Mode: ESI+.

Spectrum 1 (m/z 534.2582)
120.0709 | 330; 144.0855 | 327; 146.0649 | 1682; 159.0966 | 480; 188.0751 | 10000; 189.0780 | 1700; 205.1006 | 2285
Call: The ion is C25H36N5O8+. RT = 2.0 min

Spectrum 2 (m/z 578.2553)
129.1080 | 6616; 132.1080 | 1780; 171.0821 | 4224 (C12H11O+); 182.0493 | 6382; 183.1528 | 10000; 184.1582 | 1915; 188.0756 | 3945 (C8H14NO2S+); 211.1480 | 5122 (C16H19+); 215.1438 | 3298 (C15H19O+); 217.0867 | 2593 (C13H13O3+); 229.1571 | 6685; 245.0819 | 2395; 259.0824 | 1846; 263.0721 | 5264; 268.1325 | 1810; 316.1889 | 5815; 317.1922 | 1942; 376.1899 | 1754
Call: Tentative composition C23H40N5O10S+. This scan alone may not settle the call. Confidence 0.56. RT = 2.0 min

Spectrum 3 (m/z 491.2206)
84.0513 | 1027; 86.1018 | 1486; 102.0606 | 1107; 116.0758 | 998; 147.1190 | 906 (C8H19S+); 171.0808 | 1743 (C12H11O+); 181.0647 | 1445; 182.0502 | 4685 (C5H12NO4S+); 188.0736 | 969 (C8H14NO2S+); 199.0753 | 1278; 203.1055 | 3401; 217.0844 | 1382; 229.1572 | 10000; 230.1597 | 1187; 231.1022 | 1147 (C14H15O3+); 245.0768 | 1652; 262.1431 | 1204 (C15H20NO3+); 373.1778 | 2225
Call: C20H35N4O8S+; most likely C20H34N4O8S as [M+H]+. No structure assigned. This scan alone may not settle the call. Confidence 0.87. RT = 2.1 min

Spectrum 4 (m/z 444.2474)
70.0721 | 1489; 86.1022 | 1120; 130.0549 | 1555; 133.0661 | 397; 147.0810 | 5220 (C10H11O+); 148.0836 | 316; 173.1330 | 2722 (C13H17+); 174.1350 | 342; 185.1686 | 319; 213.0907 | 635 (C14H13O2+); 227.1067 | 1252 (C15H15O2+); 230.1173 | 2607 (C14H16NO2+); 244.1326 | 10000 (C15H18NO2+); 245.1360 | 1218
Call: C19H34N5O7+; most likely C19H33N5O7 as [M+H]+. No structure assigned. This scan alone may not settle the call. Confidence 0.91. RT = 2.2 min.
Chance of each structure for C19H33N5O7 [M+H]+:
  11% CCC(C)C(NC(=O)C(N)CO)C(=O)N1CCCC1C(=O)NC(CCC(N)=O)C(=O)O (in silico)
  6% CC(C)CC(NC(=O)C(N)CO)C(=O)N1CCCC1C(=O)NC(CCC(N)=O)C(=O)O (in silico)
  83% none of these

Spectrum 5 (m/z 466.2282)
84.0504 | 1213; 110.0776 | 1020; 130.0570 | 1261; 147.1157 | 765; 188.0744 | 2461; 241.1164 | 1771; 308.1629 | 1075; 338.1691 | 6094; 339.1192 | 861; 339.1751 | 1144; 357.2148 | 737; 375.2435 | 1110; 421.2041 | 1826 (C18H30N4NaO6+ (CH3NO lost)); 422.2075 | 923; 436.2184 | 1061 (C18H31N5NaO6+ (CH2O lost)); 449.2014 | 992 (C19H30N4NaO7+ (NH3 lost)); 464.2497 | 1503; 466.2289 | 10000 (C19H33N5NaO7+ precursor)
Call: C19H33N5NaO7+; most likely C19H33N5O7 as [M+Na]+. No structure assigned. Confidence 0.80. RT = 2.2 min

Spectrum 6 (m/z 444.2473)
70.0717 | 1606; 86.1028 | 995; 130.0546 | 1854; 133.0659 | 406 (C9H9O+); 147.0810 | 5186 (C10H11O+); 148.0836 | 483; 169.1390 | 367; 173.1329 | 2515 (C13H17+); 185.1675 | 412; 213.0898 | 677; 227.1060 | 1538 (C15H15O2+); 230.1172 | 2825 (C14H16NO2+); 231.1209 | 350; 244.1323 | 10000 (C15H18NO2+); 245.1348 | 1412
Call: C19H34N5O7+; most likely C19H33N5O7 as [M+H]+. No structure assigned. This scan alone may not settle the call. Confidence 0.92. RT = 2.2 min.
Chance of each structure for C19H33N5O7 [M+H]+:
  11% CCC(C)C(NC(=O)C(N)CO)C(=O)N1CCCC1C(=O)NC(CCC(N)=O)C(=O)O (in silico)
  6% CC(C)CC(NC(=O)C(N)CO)C(=O)N1CCCC1C(=O)NC(CCC(N)=O)C(=O)O (in silico)
  83% none of these

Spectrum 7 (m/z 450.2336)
110.0768 | 701; 120.0840 | 656; 130.0560 | 644; 138.0553 | 684 (C7H8NO2+); 147.0817 | 656 (C10H11O+); 148.0802 | 644; 159.0959 | 814; 170.0629 | 649; 180.0793 | 1621; 201.1252 | 649; 217.0876 | 656 (C13H13O3+); 225.1227 | 779; 245.0818 | 746; 322.1782 | 3508 (C16H24N3O4+); 323.1830 | 1034; 405.2137 | 3389 (C18H30N4NaO5+ (CH3NO lost)); 433.2002 | 859; 450.2360 | 10000 (C19H33N5NaO6+ precursor)
Call: C19H33N5NaO6+; most likely C19H33N5O6 as [M+Na]+. No structure assigned. This scan alone may not settle the call. Confidence 0.75. RT = 2.2 min

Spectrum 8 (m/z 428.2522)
70.0717 | 1019; 86.1021 | 973; 130.0558 | 1160; 147.0812 | 5366 (C10H11O+); 157.1030 | 815 (C12H13+); 157.1389 | 1436; 183.1158 | 391; 185.0965 | 416 (C13H13O+); 227.1067 | 1621 (C15H15O2+); 229.1231 | 371; 244.1325 | 10000; 245.1350 | 1429; 344.1820 | 358
Call: Tentative composition C19H34N5O6+. Confidence 0.62. RT = 2.3 min.
Chance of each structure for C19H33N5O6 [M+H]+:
  9% CCC(C)C(NC(=O)C(C)N)C(=O)N1CCCC1C(=O)NC(CCC(N)=O)C(=O)O (in silico)
  4% CC(C)CC(NC(=O)C(C)N)C(=O)N1CCCC1C(=O)NC(CCC(N)=O)C(=O)O (in silico)
  87% none of these

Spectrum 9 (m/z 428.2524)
70.0718 | 1053; 86.1028 | 728; 130.0555 | 1354; 147.0813 | 5039 (C10H11O+); 157.1028 | 610 (C12H13+); 157.1383 | 1310; 185.0974 | 469 (C13H13O+); 199.1121 | 317; 227.1061 | 1610 (C15H15O2+); 244.1329 | 10000; 245.1355 | 1405
Call: Tentative composition C19H34N5O6+. Confidence 0.62. RT = 2.3 min.
Chance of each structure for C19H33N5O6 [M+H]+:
  9% CCC(C)C(NC(=O)C(C)N)C(=O)N1CCCC1C(=O)NC(CCC(N)=O)C(=O)O (in silico)
  4% CC(C)CC(NC(=O)C(C)N)C(=O)N1CCCC1C(=O)NC(CCC(N)=O)C(=O)O (in silico)
  87% none of these

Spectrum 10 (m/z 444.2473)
70.0721 | 1436; 86.1025 | 837; 130.0548 | 1592; 147.0812 | 5430 (C10H11O+); 148.0845 | 367; 173.1333 | 2622 (C13H17+); 213.0913 | 432 (C14H13O2+); 227.1063 | 1231 (C15H15O2+); 230.1173 | 1628 (C14H16NO2+); 244.1328 | 10000 (C15H18NO2+); 245.1354 | 1428
Call: C19H34N5O7+; most likely C19H33N5O7 as [M+H]+. No structure assigned. This scan alone may not settle the call. Confidence 0.92. RT = 2.3 min.
Chance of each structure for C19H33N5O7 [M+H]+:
  11% CCC(C)C(NC(=O)C(N)CO)C(=O)N1CCCC1C(=O)NC(CCC(N)=O)C(=O)O (in silico)
  6% CC(C)CC(NC(=O)C(N)CO)C(=O)N1CCCC1C(=O)NC(CCC(N)=O)C(=O)O (in silico)
  83% none of these

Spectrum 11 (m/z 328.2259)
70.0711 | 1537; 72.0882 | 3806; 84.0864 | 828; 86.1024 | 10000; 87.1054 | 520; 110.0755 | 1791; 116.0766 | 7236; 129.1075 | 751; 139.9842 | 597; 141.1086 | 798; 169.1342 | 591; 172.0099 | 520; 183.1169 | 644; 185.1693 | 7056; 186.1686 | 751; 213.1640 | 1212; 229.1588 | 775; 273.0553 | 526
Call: Tentative composition C16H30N3O4+. Much of the strong signal is not assigned to this ion. RT = 2.3 min

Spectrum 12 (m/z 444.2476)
70.0720 | 1414; 86.1025 | 726; 130.0551 | 1572; 147.0814 | 5366 (C10H11O+); 148.0848 | 356; 173.1331 | 2795 (C13H17+); 227.1064 | 1271 (C15H15O2+); 230.1176 | 1247 (C14H16NO2+); 244.1331 | 10000 (C15H18NO2+); 245.1358 | 1400
Call: C19H34N5O7+; most likely C19H33N5O7 as [M+H]+. No structure assigned. This scan alone may not settle the call. Confidence 0.93. RT = 2.4 min.
Chance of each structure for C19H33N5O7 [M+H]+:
  11% CCC(C)C(NC(=O)C(N)CO)C(=O)N1CCCC1C(=O)NC(CCC(N)=O)C(=O)O (in silico)
  6% CC(C)CC(NC(=O)C(N)CO)C(=O)N1CCCC1C(=O)NC(CCC(N)=O)C(=O)O (in silico)
  83% none of these

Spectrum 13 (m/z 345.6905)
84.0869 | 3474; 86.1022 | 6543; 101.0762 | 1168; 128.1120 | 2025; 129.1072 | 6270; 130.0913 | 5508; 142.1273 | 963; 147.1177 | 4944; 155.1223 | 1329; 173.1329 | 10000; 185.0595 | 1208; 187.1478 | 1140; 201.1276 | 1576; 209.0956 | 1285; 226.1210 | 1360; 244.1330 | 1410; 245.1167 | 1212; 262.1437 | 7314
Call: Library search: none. Formula: undetermined. RT = 2.4 min

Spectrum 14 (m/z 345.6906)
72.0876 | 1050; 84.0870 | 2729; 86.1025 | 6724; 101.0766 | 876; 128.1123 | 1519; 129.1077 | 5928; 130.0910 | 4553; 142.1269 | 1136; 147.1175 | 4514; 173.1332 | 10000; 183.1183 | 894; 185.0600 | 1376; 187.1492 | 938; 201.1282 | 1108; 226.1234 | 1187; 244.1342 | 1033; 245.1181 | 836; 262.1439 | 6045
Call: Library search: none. Formula: undetermined. RT = 2.4 min

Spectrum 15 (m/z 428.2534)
70.0721 | 872; 86.1026 | 693; 130.0552 | 1425; 147.0815 | 5205 (C10H11O+); 148.0839 | 368; 157.1387 | 1338; 227.1066 | 1055 (C15H15O2+); 244.1331 | 10000; 245.1360 | 1342
Call: Tentative composition C19H34N5O6+. Confidence 0.62. RT = 2.4 min.
Chance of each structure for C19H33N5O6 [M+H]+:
  9% CCC(C)C(NC(=O)C(C)N)C(=O)N1CCCC1C(=O)NC(CCC(N)=O)C(=O)O (in silico)
  4% CC(C)CC(NC(=O)C(C)N)C(=O)N1CCCC1C(=O)NC(CCC(N)=O)C(=O)O (in silico)
  87% none of these

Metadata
Organism or sample type: Staphylococcus aureus
Instrument: maXis
Preparation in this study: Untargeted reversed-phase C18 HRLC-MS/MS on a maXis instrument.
Sample: medium: RPMI; method: RP-C18 untargeted LC-MS/MS, maXis
Data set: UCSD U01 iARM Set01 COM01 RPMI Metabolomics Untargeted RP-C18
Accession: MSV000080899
